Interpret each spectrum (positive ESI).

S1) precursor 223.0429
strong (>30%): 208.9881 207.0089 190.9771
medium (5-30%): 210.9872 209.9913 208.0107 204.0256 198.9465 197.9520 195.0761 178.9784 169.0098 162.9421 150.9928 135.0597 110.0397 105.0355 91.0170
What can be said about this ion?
Likely inorganic or metal-containing ion. This scan alone may not settle the call. RT = 242 s

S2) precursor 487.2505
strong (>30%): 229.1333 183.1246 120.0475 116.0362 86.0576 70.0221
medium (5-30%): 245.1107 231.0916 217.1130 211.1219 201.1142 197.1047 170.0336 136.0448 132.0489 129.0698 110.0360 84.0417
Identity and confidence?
No confident formula. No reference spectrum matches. RT = 200 s

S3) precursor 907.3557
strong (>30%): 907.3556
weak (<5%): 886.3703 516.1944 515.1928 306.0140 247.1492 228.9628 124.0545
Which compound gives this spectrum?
Tentative composition C42H60NaO20+. This scan alone may not settle the call. RT = 398 s

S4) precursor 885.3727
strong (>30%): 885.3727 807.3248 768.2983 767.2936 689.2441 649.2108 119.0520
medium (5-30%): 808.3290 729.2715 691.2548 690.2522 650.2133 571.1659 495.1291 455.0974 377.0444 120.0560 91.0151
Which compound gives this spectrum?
Losses from the precursor: C6H6 to 807.3248. Tentative composition C42H61O20+. Another ion of the same compound would help confirm this. RT = 396 s

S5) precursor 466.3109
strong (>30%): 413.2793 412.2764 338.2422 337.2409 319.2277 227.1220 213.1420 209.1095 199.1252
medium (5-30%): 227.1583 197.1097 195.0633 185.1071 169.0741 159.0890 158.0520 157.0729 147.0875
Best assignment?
Losses from the precursor: 3 H2O to 412.2764. No confident formula. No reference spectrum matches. RT = 230 s

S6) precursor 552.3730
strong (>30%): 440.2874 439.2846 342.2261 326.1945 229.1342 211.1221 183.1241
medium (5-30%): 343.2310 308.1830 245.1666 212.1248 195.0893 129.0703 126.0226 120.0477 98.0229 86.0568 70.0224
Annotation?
By mass alone: 98.0229 C4H4NO2+. No confident formula. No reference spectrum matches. RT = 195 s

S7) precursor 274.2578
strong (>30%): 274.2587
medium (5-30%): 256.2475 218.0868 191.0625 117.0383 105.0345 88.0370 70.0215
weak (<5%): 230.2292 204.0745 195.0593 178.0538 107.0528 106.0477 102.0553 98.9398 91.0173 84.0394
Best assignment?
Losses from the precursor: H2O to 256.2475. No confident formula. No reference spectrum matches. RT = 256 s

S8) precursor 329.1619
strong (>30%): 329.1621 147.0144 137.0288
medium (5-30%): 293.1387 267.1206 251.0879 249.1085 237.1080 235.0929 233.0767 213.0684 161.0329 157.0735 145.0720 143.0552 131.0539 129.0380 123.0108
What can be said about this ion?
No confident formula. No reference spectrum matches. RT = 213 s

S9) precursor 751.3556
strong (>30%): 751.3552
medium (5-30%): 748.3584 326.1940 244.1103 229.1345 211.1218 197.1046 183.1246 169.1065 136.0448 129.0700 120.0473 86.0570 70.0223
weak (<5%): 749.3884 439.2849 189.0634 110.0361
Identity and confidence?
No confident formula. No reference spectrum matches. RT = 206 s

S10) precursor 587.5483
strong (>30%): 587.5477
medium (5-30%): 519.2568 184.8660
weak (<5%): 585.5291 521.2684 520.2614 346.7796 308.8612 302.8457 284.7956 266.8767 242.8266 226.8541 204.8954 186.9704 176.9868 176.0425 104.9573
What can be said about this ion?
Likely inorganic or metal-containing ion. This scan alone may not settle the call. RT = 421 s

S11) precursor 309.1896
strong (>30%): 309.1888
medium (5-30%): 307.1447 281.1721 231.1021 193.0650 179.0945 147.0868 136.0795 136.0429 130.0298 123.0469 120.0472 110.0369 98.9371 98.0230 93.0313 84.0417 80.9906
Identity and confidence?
By mass alone: 98.0230 C4H4NO2+. No confident formula. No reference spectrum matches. RT = 235 s

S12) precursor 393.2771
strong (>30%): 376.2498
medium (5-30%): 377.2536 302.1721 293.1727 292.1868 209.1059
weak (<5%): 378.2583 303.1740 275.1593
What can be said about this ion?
Losses from the precursor: NH3 to 376.2498. Candidate ion formulas, none certain: C22H37N2O4+ (score 0.39, explains 37%). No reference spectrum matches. RT = 263 s

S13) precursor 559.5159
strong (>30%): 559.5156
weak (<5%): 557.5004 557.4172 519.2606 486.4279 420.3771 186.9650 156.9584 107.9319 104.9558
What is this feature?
Likely inorganic or metal-containing ion. This scan alone may not settle the call. RT = 511 s

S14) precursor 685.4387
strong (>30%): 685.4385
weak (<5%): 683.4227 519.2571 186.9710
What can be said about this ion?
Tentative composition C42H63NaO4P+. Another ion of the same compound would help confirm this. RT = 491 s

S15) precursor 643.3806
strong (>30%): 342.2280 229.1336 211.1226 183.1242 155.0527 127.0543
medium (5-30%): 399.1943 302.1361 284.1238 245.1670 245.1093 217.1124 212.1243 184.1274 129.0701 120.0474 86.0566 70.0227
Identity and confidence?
By mass alone: 127.0543 C10H7+. No confident formula. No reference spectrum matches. RT = 205 s

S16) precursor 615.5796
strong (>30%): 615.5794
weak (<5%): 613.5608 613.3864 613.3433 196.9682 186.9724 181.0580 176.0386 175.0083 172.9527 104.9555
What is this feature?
Likely inorganic or metal-containing ion. RT = 536 s

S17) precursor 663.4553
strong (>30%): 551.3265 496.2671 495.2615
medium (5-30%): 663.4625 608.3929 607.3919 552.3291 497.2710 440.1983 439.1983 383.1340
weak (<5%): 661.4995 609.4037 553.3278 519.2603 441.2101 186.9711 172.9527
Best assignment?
Losses from the precursor: C4H8 to 607.3919. Tentative composition C42H64O4P+. This spectrum alone may not be enough to confirm it. RT = 502 s

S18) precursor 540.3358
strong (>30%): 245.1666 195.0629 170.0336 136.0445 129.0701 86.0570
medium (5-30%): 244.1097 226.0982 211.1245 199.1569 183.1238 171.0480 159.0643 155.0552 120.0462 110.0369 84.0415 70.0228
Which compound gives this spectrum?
No confident formula. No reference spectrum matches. RT = 216 s

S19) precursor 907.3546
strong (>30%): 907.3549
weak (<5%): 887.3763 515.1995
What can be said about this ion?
Tentative composition C42H60NaO20+. This scan alone may not settle the call. RT = 394 s

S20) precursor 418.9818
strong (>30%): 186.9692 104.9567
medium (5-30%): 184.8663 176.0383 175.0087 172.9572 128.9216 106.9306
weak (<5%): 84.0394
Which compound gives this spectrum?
Likely inorganic or metal-containing ion. RT = 383 s

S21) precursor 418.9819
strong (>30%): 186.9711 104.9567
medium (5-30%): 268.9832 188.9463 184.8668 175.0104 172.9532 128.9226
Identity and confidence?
Likely inorganic or metal-containing ion. RT = 350 s

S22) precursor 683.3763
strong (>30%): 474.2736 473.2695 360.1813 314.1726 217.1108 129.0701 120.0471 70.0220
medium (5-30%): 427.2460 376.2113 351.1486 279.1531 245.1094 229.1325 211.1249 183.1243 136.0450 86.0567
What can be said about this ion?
No confident formula. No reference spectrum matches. RT = 215 s

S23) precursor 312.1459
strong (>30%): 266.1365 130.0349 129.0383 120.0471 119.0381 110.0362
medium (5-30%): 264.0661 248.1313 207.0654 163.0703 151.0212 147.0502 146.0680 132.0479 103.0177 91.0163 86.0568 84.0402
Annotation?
Tentative composition C15H22NO6+. This scan alone may not settle the call. RT = 206 s

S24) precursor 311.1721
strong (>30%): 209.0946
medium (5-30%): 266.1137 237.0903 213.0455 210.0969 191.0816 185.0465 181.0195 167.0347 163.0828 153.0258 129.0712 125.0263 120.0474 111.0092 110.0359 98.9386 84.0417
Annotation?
Losses from the precursor: C2H7N to 266.1137. Candidate ion formulas, none certain: C14H23N4O4+ (score 0.09, explains 51%). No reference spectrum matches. RT = 258 s

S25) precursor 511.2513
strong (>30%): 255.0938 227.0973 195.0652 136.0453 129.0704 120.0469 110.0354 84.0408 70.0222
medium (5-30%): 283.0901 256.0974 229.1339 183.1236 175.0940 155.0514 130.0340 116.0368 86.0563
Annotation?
No confident formula. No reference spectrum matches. RT = 217 s

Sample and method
Source: Paenibacillus
Instrument: impact HD
Treatment: coffee extract
Material: bacterial culture extract
Time: 96 h
Medium: Nutrient Broth
Study: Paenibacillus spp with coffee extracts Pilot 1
